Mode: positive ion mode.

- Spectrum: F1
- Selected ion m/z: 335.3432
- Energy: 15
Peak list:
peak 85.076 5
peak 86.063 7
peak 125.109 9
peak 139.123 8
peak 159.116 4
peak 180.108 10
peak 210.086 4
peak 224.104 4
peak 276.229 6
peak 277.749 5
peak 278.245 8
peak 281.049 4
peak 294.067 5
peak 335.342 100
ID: Small ions: 139.123 C8H15N2+, 85.076 C4H9N2+. Elutes at 22.1 min.

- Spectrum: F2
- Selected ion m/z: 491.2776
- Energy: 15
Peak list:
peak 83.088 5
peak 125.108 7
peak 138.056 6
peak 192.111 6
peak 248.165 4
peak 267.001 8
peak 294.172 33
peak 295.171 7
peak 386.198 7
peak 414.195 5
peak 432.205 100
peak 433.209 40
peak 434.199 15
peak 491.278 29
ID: Mass differences fit C3H9N to 432.205. Small ions: 125.108 C7H13N2+. Elutes at 22.1 min.

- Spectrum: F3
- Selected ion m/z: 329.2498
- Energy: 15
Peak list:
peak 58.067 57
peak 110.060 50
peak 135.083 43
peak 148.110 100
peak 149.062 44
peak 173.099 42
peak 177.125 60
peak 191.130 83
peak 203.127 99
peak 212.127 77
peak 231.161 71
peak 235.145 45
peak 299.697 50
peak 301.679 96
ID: Small ions: 58.067 C3H8N+. Elutes at 22.1 min.

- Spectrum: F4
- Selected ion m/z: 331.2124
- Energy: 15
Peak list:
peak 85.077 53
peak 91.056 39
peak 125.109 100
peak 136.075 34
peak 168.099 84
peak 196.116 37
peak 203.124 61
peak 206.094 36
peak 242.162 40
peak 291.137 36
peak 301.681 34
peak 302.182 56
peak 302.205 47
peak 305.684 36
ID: Small ions: 125.109 C7H13N2+, 85.077 C4H9N2+. The spectrum may be mixed. Elutes at 22.1 min.

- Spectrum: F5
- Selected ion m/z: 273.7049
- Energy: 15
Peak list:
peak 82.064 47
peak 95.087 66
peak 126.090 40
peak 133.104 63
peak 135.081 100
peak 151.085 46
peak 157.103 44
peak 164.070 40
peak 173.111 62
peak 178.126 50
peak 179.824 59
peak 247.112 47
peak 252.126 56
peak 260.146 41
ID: No annotation. The spectrum may be mixed. Elutes at 22.0 min.

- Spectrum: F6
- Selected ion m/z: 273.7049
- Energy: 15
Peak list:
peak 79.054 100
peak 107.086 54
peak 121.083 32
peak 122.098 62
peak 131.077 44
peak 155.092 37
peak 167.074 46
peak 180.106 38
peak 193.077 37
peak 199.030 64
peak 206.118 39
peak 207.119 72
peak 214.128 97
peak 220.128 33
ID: No confident match or formula. The spectrum may be mixed. Elutes at 22.0 min.

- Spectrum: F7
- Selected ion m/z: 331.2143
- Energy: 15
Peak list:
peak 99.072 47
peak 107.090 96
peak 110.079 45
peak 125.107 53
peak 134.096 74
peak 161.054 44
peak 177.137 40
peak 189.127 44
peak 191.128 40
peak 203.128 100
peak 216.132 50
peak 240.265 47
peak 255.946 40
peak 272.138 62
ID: Mass differences fit C3H9N to 272.138. Small ions: 125.107 C7H13N2+. Elutes at 21.7 min.

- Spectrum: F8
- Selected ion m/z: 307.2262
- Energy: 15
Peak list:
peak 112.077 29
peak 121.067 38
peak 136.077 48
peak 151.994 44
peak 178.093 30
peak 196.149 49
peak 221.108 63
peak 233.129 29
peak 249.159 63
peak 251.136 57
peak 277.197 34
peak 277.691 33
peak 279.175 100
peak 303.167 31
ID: No confident match or formula. The spectrum may be mixed. Elutes at 21.7 min.

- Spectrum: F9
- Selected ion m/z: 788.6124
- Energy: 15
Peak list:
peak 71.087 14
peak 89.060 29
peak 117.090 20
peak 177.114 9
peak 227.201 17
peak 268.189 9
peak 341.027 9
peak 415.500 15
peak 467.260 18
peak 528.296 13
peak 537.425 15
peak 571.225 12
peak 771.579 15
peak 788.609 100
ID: Mass differences fit NH3 to 771.579. Small ions: 89.060 C4H9O2+, 71.087 C5H11+. Commonly read as 89.060 (polyethylene glycol unit), though other structures fit. Elutes at 22.1 min.

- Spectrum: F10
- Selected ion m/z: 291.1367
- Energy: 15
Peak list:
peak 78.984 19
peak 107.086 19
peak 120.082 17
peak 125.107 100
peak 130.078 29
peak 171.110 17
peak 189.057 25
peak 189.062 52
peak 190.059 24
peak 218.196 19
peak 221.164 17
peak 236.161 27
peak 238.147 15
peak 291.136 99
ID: Small ions: 107.086 C8H11+. Elutes at 22.1 min.

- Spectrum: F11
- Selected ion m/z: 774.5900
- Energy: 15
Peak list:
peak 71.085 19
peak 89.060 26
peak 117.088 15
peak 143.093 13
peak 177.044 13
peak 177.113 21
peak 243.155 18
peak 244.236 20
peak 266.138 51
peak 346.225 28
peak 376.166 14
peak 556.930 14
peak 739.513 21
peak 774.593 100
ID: Small ions: 89.060 C4H9O2+, 71.085 C5H11+. Commonly read as 89.060 (polyethylene glycol unit), though other structures fit. Elutes at 22.0 min.

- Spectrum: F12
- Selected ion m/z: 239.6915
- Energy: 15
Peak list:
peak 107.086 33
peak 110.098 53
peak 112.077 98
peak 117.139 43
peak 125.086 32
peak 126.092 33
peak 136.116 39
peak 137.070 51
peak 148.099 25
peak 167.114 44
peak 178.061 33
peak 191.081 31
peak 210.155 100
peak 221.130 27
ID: Unknown. Elutes at 22.1 min.

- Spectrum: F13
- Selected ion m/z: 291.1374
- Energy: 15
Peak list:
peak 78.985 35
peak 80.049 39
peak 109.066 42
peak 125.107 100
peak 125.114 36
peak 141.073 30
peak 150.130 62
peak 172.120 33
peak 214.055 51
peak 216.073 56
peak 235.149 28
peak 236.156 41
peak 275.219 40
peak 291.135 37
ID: Unknown. Elutes at 21.8 min.

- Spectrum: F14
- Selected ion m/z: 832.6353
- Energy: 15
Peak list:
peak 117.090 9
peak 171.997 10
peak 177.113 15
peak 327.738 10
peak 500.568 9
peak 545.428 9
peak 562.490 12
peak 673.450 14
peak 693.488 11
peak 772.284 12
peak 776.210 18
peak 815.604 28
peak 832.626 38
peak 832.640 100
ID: Mass differences fit NH3 to 815.604. Elutes at 22.1 min.

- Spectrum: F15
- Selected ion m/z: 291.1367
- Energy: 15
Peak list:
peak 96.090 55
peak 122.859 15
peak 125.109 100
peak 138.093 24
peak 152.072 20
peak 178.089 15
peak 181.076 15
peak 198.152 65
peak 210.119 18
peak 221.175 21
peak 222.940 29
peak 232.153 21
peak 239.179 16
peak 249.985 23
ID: No annotation. Elutes at 22.1 min.

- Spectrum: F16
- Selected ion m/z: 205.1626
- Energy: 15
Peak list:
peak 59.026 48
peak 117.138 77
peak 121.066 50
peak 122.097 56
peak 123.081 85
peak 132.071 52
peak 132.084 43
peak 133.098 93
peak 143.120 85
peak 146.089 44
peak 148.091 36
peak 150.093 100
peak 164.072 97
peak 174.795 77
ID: Mass differences fit C3H9N to 146.089. Small ions: 117.138 C6H17N2+. Elutes at 22.1 min.

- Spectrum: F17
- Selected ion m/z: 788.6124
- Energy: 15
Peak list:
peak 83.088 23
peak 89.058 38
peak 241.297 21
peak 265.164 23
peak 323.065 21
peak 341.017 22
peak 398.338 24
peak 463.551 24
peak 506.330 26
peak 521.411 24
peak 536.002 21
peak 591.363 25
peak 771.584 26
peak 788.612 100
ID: Mass differences fit NH3 to 771.584. Small ions: 89.058 C4H9O2+. Commonly read as 89.058 (polyethylene glycol unit), though other structures fit. Elutes at 22.1 min.

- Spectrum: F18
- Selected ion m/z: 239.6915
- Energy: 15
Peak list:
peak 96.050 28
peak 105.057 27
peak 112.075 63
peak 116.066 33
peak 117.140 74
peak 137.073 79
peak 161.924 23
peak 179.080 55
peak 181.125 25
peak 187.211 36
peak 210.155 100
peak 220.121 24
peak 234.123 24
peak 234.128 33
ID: No annotation. Elutes at 22.1 min.

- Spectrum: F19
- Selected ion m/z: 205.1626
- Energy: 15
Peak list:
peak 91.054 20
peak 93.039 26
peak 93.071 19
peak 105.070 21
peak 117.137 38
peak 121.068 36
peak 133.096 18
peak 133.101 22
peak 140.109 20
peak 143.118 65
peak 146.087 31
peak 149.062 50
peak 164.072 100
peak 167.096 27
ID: Mass differences fit C3H9N to 146.087. Small ions: 117.137 C6H17N2+. Elutes at 21.8 min.

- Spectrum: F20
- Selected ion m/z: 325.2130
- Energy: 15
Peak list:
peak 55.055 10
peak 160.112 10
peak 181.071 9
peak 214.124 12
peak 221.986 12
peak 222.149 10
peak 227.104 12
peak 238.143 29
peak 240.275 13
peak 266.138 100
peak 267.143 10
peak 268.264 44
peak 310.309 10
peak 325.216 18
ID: Mass differences fit C3H9N to 266.138. Small ions: 55.055 C4H7+. Elutes at 22.1 min.

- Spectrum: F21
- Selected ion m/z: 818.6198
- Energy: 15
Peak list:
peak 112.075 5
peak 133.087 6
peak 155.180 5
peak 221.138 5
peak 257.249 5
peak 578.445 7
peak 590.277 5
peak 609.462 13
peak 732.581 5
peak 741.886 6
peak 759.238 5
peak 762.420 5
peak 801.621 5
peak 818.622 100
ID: Small ions: 155.180 C11H23+. Elutes at 21.7 min.

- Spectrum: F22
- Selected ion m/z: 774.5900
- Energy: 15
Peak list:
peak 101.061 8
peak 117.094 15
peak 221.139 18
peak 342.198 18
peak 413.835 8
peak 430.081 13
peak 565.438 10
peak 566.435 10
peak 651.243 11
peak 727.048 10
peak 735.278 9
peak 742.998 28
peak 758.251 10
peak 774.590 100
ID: Small ions: 101.061 C5H9O2+. Elutes at 22.0 min.

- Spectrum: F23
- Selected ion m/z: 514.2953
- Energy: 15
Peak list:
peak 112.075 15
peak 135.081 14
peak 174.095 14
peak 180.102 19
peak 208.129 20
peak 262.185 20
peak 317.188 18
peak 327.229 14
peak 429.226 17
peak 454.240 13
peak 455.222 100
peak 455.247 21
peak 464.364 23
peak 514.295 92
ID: Mass differences fit C3H9N to 455.222. Elutes at 22.1 min.

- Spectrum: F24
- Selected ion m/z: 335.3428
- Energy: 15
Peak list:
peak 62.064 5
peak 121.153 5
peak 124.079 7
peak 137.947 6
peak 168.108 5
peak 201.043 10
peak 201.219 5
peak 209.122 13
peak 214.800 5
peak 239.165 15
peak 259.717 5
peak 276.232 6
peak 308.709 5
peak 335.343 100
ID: Unassigned. Elutes at 21.9 min.

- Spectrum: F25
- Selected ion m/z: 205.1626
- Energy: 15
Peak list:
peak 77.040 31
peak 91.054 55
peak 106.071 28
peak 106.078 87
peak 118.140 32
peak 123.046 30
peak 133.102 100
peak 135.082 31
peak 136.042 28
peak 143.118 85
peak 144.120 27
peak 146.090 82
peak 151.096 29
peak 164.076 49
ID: Mass differences fit C3H9N to 146.090. Elutes at 21.8 min.

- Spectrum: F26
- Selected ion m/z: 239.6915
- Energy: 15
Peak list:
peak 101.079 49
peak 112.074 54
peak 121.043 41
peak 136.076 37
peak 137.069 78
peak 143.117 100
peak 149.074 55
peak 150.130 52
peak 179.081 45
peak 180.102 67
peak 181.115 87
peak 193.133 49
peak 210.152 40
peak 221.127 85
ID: No confident match or formula. Elutes at 21.8 min.

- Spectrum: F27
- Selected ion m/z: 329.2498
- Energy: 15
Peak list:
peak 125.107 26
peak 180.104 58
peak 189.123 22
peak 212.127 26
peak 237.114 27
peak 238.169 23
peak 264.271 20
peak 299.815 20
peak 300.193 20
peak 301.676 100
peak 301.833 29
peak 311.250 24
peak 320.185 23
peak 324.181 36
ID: No confident match or formula. Elutes at 22.1 min.

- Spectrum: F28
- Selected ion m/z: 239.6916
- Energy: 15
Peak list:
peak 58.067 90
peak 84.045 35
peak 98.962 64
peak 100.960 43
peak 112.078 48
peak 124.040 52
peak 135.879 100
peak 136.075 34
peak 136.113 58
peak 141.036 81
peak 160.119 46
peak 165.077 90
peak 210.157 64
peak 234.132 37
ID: Unassigned. Elutes at 22.0 min.

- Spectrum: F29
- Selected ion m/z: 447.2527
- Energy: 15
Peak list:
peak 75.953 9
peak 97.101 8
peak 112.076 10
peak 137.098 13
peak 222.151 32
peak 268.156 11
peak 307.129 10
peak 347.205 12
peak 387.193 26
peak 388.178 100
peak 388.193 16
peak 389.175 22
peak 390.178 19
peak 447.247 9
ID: Mass differences fit C3H9N to 388.178. Small ions: 97.101 C7H13+. Elutes at 21.8 min.

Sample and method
Acquired on: Waters SYNAPT G2-S
